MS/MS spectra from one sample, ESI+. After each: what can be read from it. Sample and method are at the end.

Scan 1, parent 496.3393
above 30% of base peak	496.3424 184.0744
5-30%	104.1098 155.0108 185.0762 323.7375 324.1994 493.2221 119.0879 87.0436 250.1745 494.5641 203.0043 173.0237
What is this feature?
Assigned ions: 184.0744 C12H10NO+, 155.0108 C3H8O5P+, 87.0436 C4H7O2+. Tentative composition C24H51NO7P+. tR 6.0 min.

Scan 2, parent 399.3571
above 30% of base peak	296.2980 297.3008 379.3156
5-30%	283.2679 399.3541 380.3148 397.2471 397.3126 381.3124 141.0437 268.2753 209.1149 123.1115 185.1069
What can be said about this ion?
Tentative composition C23H47N2O3+. Much of the strong signal is not assigned to this ion. tR 5.9 min.

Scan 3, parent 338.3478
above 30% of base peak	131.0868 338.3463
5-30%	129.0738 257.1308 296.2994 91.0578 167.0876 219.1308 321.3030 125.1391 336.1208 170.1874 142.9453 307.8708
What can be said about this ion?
Losses from the precursor: C3H6 to 296.2994. No confident formula. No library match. tR 5.8 min.

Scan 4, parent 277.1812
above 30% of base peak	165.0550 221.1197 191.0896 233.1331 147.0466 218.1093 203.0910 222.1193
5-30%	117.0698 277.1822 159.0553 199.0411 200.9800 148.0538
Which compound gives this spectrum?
Tentative composition C17H25O3+. This spectrum alone may not be enough to confirm it. Much of the strong signal is not assigned to this ion. tR 5.7 min.

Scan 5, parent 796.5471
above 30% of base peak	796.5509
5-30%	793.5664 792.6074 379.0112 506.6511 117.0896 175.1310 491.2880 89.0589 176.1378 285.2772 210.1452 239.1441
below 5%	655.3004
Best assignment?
Tentative composition C42H80NNaO9P+. This spectrum alone may not be enough to confirm it. tR 6.0 min.

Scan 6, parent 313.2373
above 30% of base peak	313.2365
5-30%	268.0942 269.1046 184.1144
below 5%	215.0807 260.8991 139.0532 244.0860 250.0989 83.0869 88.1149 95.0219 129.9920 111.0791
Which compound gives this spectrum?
Tentative composition C18H33O4+. tR 5.8 min.

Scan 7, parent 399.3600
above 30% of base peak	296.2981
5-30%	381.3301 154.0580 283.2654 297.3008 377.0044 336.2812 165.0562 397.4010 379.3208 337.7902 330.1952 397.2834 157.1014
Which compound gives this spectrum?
Tentative composition C23H47N2O3+. A better scan would help confirm this. Much of the strong signal is not assigned to this ion. tR 6.0 min.

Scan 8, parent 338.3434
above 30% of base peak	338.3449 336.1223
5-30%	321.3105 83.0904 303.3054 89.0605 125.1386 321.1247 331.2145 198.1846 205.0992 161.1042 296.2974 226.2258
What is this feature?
Losses from the precursor: H2O + NH3 to 303.3054, C3H6 to 296.2974. By mass alone: 89.0605 C4H9O2+. Possible markers: 89.0605 (polyethylene glycol unit). No confident formula. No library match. tR 6.0 min.

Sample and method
Organism listed for the study: Homo sapiens
Instrument: maXis
Study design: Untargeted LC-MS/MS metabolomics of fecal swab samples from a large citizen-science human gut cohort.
Title: AmericanGut3K dataset
